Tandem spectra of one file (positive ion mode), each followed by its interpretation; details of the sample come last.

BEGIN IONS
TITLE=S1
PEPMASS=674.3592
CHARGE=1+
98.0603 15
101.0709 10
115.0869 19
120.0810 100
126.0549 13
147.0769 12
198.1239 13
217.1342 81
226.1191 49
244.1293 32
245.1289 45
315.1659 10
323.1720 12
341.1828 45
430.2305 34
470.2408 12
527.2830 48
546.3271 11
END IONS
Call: Fragments with one fitting formula: 120.0810 C8H10N+, 115.0869 C5H11N2O+, 101.0709 C4H9N2O+. Commonly read as 120.0810 (phenylalanine immonium), though other structures fit. No formula scored well. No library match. Eluted at 2.3 min.

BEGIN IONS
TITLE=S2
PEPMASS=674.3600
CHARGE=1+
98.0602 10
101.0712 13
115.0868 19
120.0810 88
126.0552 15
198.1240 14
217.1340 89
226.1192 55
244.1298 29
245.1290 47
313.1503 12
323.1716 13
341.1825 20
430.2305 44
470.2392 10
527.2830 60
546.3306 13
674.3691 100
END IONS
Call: Fragments with one fitting formula: 120.0810 C8H10N+, 115.0868 C5H11N2O+, 101.0712 C4H9N2O+. Commonly read as 120.0810 (phenylalanine immonium), though other structures fit. No formula scored well. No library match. Eluted at 2.3 min.

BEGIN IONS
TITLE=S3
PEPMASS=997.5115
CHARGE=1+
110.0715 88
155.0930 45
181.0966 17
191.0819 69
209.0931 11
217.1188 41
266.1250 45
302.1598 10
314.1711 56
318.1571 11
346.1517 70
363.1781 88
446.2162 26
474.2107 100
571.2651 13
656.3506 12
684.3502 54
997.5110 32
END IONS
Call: Ion formula probably C46H69N12O13+. Eluted at 2.3 min.
Annotated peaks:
- m/z 997.5110 C46H69N12O13+ precursor
- m/z 209.0931 C10H13N2O3+
- m/z 191.0819 C10H11N2O2+
- m/z 181.0966 C9H13N2O2+
- m/z 155.0930 C6H11N4O+
- m/z 110.0715 C5H8N3+

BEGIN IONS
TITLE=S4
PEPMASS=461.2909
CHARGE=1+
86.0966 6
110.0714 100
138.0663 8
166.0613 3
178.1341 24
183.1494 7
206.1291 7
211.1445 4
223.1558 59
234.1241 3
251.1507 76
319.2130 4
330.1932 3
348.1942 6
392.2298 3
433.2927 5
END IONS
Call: Fragments with one fitting formula: 86.0966 C5H12N+. Formula candidates: C28H37N4O2+, score 0.08. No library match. Eluted at 2.3 min.

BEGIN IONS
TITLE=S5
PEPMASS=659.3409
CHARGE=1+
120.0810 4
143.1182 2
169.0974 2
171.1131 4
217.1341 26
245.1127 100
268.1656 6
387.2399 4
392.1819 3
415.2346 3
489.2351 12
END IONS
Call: Likely CC(NC(=O)C(N)C(C)C)C(=O)N1CCCC1C(=O)NC(Cc1ccccc1)C(=O)N1CCCC1C(=O)NC(CCC(=O)O)C(=O)O or a close isomer (C32H46N6O9, [M+H]+). Eluted at 2.3 min.
Annotated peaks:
- m/z 268.1656 C13H22N3O3+
- m/z 217.1341 C13H17N2O+
Structure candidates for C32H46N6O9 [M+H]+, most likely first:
- CC(NC(=O)C(N)C(C)C)C(=O)N1CCCC1C(=O)NC(Cc1ccccc1)C(=O)N1CCCC1C(=O)NC(CCC(=O)O)C(=O)O, p=0.79
- none of these, p=0.21

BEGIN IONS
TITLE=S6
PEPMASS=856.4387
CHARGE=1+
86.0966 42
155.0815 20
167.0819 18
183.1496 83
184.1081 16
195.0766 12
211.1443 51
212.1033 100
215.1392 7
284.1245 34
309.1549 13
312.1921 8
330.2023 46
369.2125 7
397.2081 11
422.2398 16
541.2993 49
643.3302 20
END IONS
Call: Ion formula probably C37H62N9O14+. Eluted at 2.3 min.
Annotated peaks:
- m/z 215.1392 C10H19N2O3+
- m/z 212.1033 C9H14N3O3+
- m/z 211.1443 C11H19N2O2+
- m/z 195.0766 C9H11N2O3+
- m/z 184.1081 C8H14N3O2+
- m/z 183.1496 C10H19N2O+
- m/z 167.0819 C8H11N2O2+
- m/z 155.0815 C7H11N2O2+
- m/z 86.0966 C5H12N+

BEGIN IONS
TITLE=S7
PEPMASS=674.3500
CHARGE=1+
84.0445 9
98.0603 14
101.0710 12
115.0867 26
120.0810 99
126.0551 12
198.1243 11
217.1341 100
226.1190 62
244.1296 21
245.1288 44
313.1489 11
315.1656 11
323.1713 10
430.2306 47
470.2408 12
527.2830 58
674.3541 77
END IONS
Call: Likely CC(C)C(NC(=O)C(CO)NC(=O)C(CCC(N)=O)NC(=O)C1CCCN1C(=O)C1CCCN1C(=O)C(N)Cc1ccccc1)C(=O)O or a close isomer (C32H47N7O9, [M+H]+). Class: Polypeptides. Eluted at 2.3 min.
Annotated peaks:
- m/z 674.3541 C32H48N7O9+ precursor
- m/z 245.1288 C14H17N2O2+
- m/z 226.1190 C10H16N3O3+
- m/z 217.1341 C13H17N2O+
- m/z 198.1243 C9H16N3O2+
- m/z 126.0551 C6H8NO2+
- m/z 120.0810 C8H10N+
- m/z 115.0867 C5H11N2O+
- m/z 101.0710 C4H9N2O+
- m/z 98.0603 C5H8NO+
- m/z 84.0445 C4H6NO+
Structure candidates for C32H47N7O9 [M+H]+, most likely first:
- CC(C)C(NC(=O)C(CO)NC(=O)C(CCC(N)=O)NC(=O)C1CCCN1C(=O)C1CCCN1C(=O)C(N)Cc1ccccc1)C(=O)O, p=0.75
- none of these, p=0.25

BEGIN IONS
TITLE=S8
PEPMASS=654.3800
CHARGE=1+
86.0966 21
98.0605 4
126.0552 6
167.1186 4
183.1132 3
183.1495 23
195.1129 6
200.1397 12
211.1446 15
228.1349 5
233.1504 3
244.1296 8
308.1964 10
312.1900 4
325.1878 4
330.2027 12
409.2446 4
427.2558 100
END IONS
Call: Tentatively CCC(C)C(NC(=O)C(N)CC(N)=O)C(=O)N1CCCC1C(=O)N1CCCC1C(=O)NC(CC(C)C)C(=O)NC(C(=O)O)C(C)O or a related isomer (C30H51N7O9, [M+H]+). Class: Polypeptides. Eluted at 2.3 min.
Annotated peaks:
- m/z 308.1964 C16H26N3O3+
- m/z 228.1349 C10H18N3O3+
- m/z 211.1446 C11H19N2O2+
- m/z 200.1397 C9H18N3O2+
- m/z 195.1129 C10H15N2O2+
- m/z 183.1495 C10H19N2O+
- m/z 126.0552 C6H8NO2+
- m/z 98.0605 C5H8NO+
- m/z 86.0966 C5H12N+
Structure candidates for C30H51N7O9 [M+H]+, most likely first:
- CCC(C)C(NC(=O)C(N)CC(N)=O)C(=O)N1CCCC1C(=O)N1CCCC1C(=O)NC(CC(C)C)C(=O)NC(C(=O)O)C(C)O, p=0.50
- CC(C)CC(NC(=O)C1CCCN1C(=O)C1CCCN1C(=O)C(CC(C)C)NC(=O)C(N)CC(N)=O)C(=O)NC(C(=O)O)C(C)O, p=0.06
- CCC(C)C(NC(=O)C1CCCN1C(=O)C1CCCN1C(=O)C(NC(=O)C(N)CC(N)=O)C(C)CC)C(=O)NC(C(=O)O)C(C)O (in silico), p=0.03
- none of these, p=0.41

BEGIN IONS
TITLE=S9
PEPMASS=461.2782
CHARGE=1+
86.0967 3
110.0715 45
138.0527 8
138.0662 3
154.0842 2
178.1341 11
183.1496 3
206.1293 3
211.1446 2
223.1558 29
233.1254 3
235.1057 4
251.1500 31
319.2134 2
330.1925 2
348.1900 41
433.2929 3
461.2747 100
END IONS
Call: C22H38N4NaO5+; most likely C22H38N4O5 as [M+Na]+. No structure assigned. Class: Polypeptides. A better scan would help confirm this. Eluted at 2.4 min.
Annotated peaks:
- m/z 461.2747 C22H38N4NaO5+ precursor
- m/z 206.1293 C11H16N3O+
- m/z 183.1496 C10H19N2O+
- m/z 178.1341 C10H16N3+
- m/z 154.0842 C6H13NNaO2+
- m/z 138.0662 C6H8N3O+
- m/z 110.0715 C5H8N3+
- m/z 86.0967 C5H12N+
Structure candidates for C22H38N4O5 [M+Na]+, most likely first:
- CC(C)CC(N)C(=O)N1CCCC1C(=O)NC(CC(C)C)C(=O)N1CCCC1C(=O)O (in silico), p=0.05
- CCC(C)C(NC(=O)C1CCCN1C(=O)C(N)CC(C)C)C(=O)N1CCCC1C(=O)O (in silico), p=0.04
- CCC(C)C(N)C(=O)N1CCCC1C(=O)NC(CC(C)C)C(=O)N1CCCC1C(=O)O (in silico), p=0.03
- none of these, p=0.88

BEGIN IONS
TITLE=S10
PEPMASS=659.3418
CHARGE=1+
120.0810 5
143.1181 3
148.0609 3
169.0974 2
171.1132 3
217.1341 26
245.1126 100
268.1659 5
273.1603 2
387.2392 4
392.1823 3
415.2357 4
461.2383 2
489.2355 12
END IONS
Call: Likely CC(NC(=O)C(N)C(C)C)C(=O)N1CCCC1C(=O)NC(Cc1ccccc1)C(=O)N1CCCC1C(=O)NC(CCC(=O)O)C(=O)O or a close isomer (C32H46N6O9, [M+H]+). Class: Carboxylic acids and derivatives. Eluted at 2.4 min.
Annotated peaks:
- m/z 268.1659 C13H22N3O3+
- m/z 217.1341 C13H17N2O+
- m/z 120.0810 C8H10N+
Structure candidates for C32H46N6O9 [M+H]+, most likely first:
- CC(NC(=O)C(N)C(C)C)C(=O)N1CCCC1C(=O)NC(Cc1ccccc1)C(=O)N1CCCC1C(=O)NC(CCC(=O)O)C(=O)O, p=0.79
- none of these, p=0.21

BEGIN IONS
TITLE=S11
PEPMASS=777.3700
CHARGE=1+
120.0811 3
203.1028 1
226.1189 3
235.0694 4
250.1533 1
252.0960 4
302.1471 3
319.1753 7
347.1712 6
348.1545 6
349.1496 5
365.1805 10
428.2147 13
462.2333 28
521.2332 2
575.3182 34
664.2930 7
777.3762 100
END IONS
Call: Ion formula probably C33H54N8NaO12+. A better scan would help confirm this. Eluted at 2.4 min.
Annotated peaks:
- m/z 777.3762 C33H54N8NaO12+ precursor
- m/z 120.0811 C8H10N+

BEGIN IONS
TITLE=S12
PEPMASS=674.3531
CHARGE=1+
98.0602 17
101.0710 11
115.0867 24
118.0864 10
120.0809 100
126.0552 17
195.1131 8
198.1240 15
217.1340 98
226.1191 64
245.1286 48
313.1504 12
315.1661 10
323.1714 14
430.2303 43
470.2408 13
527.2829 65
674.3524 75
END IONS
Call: Likely CC(C)C(NC(=O)C(CO)NC(=O)C(CCC(N)=O)NC(=O)C1CCCN1C(=O)C1CCCN1C(=O)C(N)Cc1ccccc1)C(=O)O or a close isomer (C32H47N7O9, [M+H]+). Class: Polypeptides. Eluted at 2.4 min.
Annotated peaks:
- m/z 674.3524 C32H48N7O9+ precursor
- m/z 245.1286 C14H17N2O2+
- m/z 226.1191 C10H16N3O3+
- m/z 217.1340 C13H17N2O+
- m/z 198.1240 C9H16N3O2+
- m/z 195.1131 C10H15N2O2+
- m/z 126.0552 C6H8NO2+
- m/z 120.0809 C8H10N+
- m/z 118.0864 C5H12NO2+
- m/z 115.0867 C5H11N2O+
- m/z 101.0710 C4H9N2O+
- m/z 98.0602 C5H8NO+
Structure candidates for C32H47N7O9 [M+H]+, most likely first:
- CC(C)C(NC(=O)C(CO)NC(=O)C(CCC(N)=O)NC(=O)C1CCCN1C(=O)C1CCCN1C(=O)C(N)Cc1ccccc1)C(=O)O, p=0.75
- none of these, p=0.25

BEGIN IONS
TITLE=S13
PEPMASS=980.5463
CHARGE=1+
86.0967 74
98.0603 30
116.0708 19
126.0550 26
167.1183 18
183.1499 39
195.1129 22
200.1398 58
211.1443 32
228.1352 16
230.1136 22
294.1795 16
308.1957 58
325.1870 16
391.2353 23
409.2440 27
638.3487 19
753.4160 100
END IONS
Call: Fragments with one fitting formula: 116.0708 C5H10NO2+, 86.0967 C5H12N+. Commonly read as 86.0967 (leucine or isoleucine immonium), though other structures fit. No formula scored well. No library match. Eluted at 2.4 min.

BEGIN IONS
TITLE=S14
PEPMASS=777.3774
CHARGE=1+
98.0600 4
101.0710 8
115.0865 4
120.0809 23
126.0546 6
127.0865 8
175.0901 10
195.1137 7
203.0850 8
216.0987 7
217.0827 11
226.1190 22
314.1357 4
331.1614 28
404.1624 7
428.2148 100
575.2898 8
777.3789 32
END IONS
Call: Ion formula probably C33H54N8NaO12+. A better scan would help confirm this. Eluted at 2.4 min.
Annotated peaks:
- m/z 777.3789 C33H54N8NaO12+ precursor
- m/z 127.0865 C6H11N2O+
- m/z 126.0546 C6H8NO2+
- m/z 120.0809 C8H10N+
- m/z 115.0865 C5H11N2O+
- m/z 101.0710 C4H9N2O+
- m/z 98.0600 C5H8NO+

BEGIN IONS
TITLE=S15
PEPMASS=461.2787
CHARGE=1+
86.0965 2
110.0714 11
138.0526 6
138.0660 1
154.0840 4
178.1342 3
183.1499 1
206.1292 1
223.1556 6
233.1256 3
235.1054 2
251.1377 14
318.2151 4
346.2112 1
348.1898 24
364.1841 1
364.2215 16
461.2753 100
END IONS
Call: C22H38N4NaO5+; most likely C22H38N4O5 as [M+Na]+. No structure assigned. Class: Polypeptides. Another ion of the same compound would help confirm this. Eluted at 2.5 min.
Annotated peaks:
- m/z 461.2753 C22H38N4NaO5+ precursor
- m/z 183.1499 C10H19N2O+
- m/z 178.1342 C10H16N3+
- m/z 154.0840 C6H13NNaO2+
- m/z 110.0714 C5H8N3+
- m/z 86.0965 C5H12N+

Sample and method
Organism or sample type: Bacillus subtilis
MS platform: Q Exactive
Medium: LB
Title: Bacilus subtilis fungus interaction II
